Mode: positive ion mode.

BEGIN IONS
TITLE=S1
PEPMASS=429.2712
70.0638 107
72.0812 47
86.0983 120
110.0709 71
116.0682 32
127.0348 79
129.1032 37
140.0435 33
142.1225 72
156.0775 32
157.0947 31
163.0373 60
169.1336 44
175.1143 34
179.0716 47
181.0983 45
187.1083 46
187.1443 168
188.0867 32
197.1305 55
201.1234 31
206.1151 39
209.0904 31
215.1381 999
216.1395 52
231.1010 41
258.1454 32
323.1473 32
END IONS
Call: Tentative composition C20H37N4O6+. Estimated probability 0.56. RT = 2.4 min.
Assigned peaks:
70.0638: C4H8N+
72.0812: C4H10N+
110.0709: C5H8N3+
142.1225: C8H16NO+
163.0373: C9H7O3+
169.1336: C9H17N2O+
187.1443: C9H19N2O2+
197.1305: C15H17+
215.1381: C10H19N2O3+
231.1010: C14H15O3+

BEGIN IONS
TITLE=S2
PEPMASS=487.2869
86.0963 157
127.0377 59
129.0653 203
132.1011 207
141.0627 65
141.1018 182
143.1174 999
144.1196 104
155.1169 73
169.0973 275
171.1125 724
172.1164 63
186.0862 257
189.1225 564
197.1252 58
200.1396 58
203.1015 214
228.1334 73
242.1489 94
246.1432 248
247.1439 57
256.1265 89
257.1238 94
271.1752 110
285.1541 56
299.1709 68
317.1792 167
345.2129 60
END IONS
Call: Tentative composition C21H39N6O7+. Estimated probability 0.54. RT = 2.6 min.
Assigned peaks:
86.0963: C5H12N+
127.0377: C6H7O3+
129.0653: C5H9N2O2+
132.1011: C6H14NO2+
141.1018: C7H13N2O+
143.1174: C7H15N2O+
155.1169: C8H15N2O+
169.0973: C8H13N2O2+
171.1125: C8H15N2O2+
186.0862: C7H12N3O3+
189.1225: C8H17N2O3+
203.1015: C8H15N2O4+
228.1334: C10H18N3O3+
242.1489: C11H20N3O3+
246.1432: C10H20N3O4+
257.1238: C10H17N4O4+
271.1752: C12H23N4O3+
285.1541: C12H21N4O4+
299.1709: C13H23N4O4+
317.1792: C13H25N4O5+
Candidates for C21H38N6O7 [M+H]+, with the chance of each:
0.21 CCC(C)C(NC(=O)CNC(=O)C(NC(=O)C(C)N)C(C)C)C(=O)NCC(=O)NC(C)C(=O)O
0.06 CCC(C)C(NC(=O)C(C)NC(=O)CNC(=O)C(NC(=O)C(C)N)C(C)C)C(=O)NCC(=O)O
0.73 other

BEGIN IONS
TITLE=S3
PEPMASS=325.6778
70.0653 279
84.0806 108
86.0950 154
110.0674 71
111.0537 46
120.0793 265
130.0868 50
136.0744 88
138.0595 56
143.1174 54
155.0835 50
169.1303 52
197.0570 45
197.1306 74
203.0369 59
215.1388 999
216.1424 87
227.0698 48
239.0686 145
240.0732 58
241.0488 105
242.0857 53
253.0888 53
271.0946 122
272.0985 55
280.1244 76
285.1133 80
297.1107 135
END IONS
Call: By mass alone: 86.0950 C5H12N+, 84.0806 C5H10N+, 70.0653 C4H8N+. Commonly read as 86.0950 (leucine or isoleucine immonium), 70.0653 (proline immonium), though other structures fit. No formula scored well. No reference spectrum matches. RT = 2.7 min

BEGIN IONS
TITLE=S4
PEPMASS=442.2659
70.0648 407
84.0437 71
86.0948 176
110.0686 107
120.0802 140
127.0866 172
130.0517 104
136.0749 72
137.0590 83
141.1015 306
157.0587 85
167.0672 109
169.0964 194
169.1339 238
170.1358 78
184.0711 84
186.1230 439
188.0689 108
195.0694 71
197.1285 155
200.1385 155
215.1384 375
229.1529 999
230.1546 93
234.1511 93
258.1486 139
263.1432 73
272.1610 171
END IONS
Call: Ion C20H36N5O6+, likely [M+H]+ of C20H35N5O6; structure open. Estimated probability 0.87. RT = 2.9 min.
Assigned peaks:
70.0648: C4H8N+
84.0437: C4H6NO+
120.0802: C8H10N+
127.0866: C6H11N2O+
130.0517: C8H6N2+•
136.0749: C8H10NO+
137.0590: C8H9O2+
141.1015: C7H13N2O+
167.0672: C7H9N3O2+•
169.0964: C8H13N2O2+
184.0711: C7H10N3O3+
186.1230: C8H16N3O2+
188.0689: C11H10NO2+
197.1285: C10H17N2O2+
200.1385: C9H18N3O2+
215.1384: C10H19N2O3+
229.1529: C11H21N2O3+
Candidates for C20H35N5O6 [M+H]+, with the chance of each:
0.07 CCC(C)C(NC(=O)C1CCCN1C(=O)C(NC(=O)C(N)CC(N)=O)C(C)C)C(=O)O (in silico)
0.05 CC(C)CC(NC(=O)C1CCCN1C(=O)C(NC(=O)C(N)CC(N)=O)C(C)C)C(=O)O (in silico)
0.88 other

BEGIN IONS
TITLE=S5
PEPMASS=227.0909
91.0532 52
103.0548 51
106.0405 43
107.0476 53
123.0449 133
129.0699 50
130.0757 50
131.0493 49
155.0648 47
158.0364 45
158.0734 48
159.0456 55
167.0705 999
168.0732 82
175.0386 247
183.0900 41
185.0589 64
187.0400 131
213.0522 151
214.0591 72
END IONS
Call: Tentative composition C11H15O5+. Estimated probability 0.76. RT = 3.1 min.
Assigned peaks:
91.0532: C7H7+
107.0476: C7H7O+
129.0699: C10H9+ (CH6O5 lost)
131.0493: C9H7O+ (C2H8O4 lost)
167.0705: C9H11O3+ (C2H4O2 lost)
175.0386: C10H7O3+ (CH8O2 lost)

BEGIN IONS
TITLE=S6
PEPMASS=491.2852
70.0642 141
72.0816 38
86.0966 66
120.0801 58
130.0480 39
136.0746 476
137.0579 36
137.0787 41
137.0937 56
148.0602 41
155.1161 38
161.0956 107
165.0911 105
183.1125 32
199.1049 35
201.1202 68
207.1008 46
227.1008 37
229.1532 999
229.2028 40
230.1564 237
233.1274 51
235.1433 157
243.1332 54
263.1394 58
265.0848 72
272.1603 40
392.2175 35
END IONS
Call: Tentative composition C25H39N4O6+. Estimated probability 0.59. RT = 3.2 min.
Assigned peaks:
70.0642: C4H8N+
86.0966: C5H12N+
120.0801: C8H10N+
136.0746: C8H10NO+
148.0602: C5H10NO4+
161.0956: C11H13O+
165.0911: C10H13O2+
207.1008: C12H15O3+
229.1532: C11H21N2O3+
233.1274: C13H17N2O2+
235.1433: C13H19N2O2+
243.1332: C11H19N2O4+
263.1394: C14H19N2O3+
265.0848: C17H13O3+
Candidates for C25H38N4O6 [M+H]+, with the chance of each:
0.21 tyrosyl-l-valyl-l-prolyl-l-leucine, CC(C)CC(NC(=O)C1CCCN1C(=O)C(NC(=O)C(N)Cc1ccc(O)cc1)C(C)C)C(=O)O
0.04 CCC(C)C(NC(=O)C1CCCN1C(=O)C(Cc1ccc(O)cc1)NC(=O)C(N)C(C)C)C(=O)O (in silico)
0.03 CCC(C)C(NC(=O)C1CCCN1C(=O)C(NC(=O)C(N)Cc1ccc(O)cc1)C(C)C)C(=O)O (in silico)
0.72 other

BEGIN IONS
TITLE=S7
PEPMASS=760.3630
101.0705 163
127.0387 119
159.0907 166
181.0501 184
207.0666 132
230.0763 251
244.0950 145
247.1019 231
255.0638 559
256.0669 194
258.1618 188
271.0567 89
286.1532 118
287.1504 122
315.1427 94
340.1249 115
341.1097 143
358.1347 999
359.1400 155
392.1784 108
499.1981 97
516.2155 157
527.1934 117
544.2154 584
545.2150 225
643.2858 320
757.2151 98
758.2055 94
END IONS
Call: Ion C34H50N9O11+, likely [M+H]+ of C34H49N9O11; structure open. Estimated probability 0.83. RT = 3.4 min.
Assigned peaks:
101.0705: C4H9N2O+
127.0387: C6H7O3+
159.0907: C10H11N2+
244.0950: C14H14NO3+
247.1019: C8H15N4O5+
271.0567: C11H7N6O3+
286.1532: C16H20N3O2+
499.1981: C21H31N4O10+
527.1934: C22H31N4O11+
Candidates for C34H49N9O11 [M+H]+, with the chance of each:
0.20 CC(C)C(NC(=O)C(NC(=O)C(Cc1c[nH]c2ccccc12)NC(=O)C(CCC(N)=O)NC(=O)C(CC(=O)O)NC(=O)C(N)CC(N)=O)C(C)C)C(=O)O (in silico)
0.80 other

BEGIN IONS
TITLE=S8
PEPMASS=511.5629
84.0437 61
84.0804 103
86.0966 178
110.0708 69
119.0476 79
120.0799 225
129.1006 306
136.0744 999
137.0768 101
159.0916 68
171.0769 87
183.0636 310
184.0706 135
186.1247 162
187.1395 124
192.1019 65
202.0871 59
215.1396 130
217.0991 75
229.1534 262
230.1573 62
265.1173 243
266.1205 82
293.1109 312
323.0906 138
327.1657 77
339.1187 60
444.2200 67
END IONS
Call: By mass alone: 120.0799 C8H10N+, 86.0966 C5H12N+, 84.0804 C5H10N+, 84.0437 C4H6NO+. Commonly read as 120.0799 (phenylalanine immonium), though other structures fit. No formula scored well. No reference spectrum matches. RT = 3.5 min

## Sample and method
Sample origin: Mus musculus
Mass spectrometer: maXis
Sample: method: C18 reverse phase, positive ESI, Bruker maXis Impact; extract: 50% methanol; sex: male; health: unhealthy (Salmonella infected); material: feces; treatment: Salmonella infection; time: day 11
Project: SEED - Mouse Fecal Samples
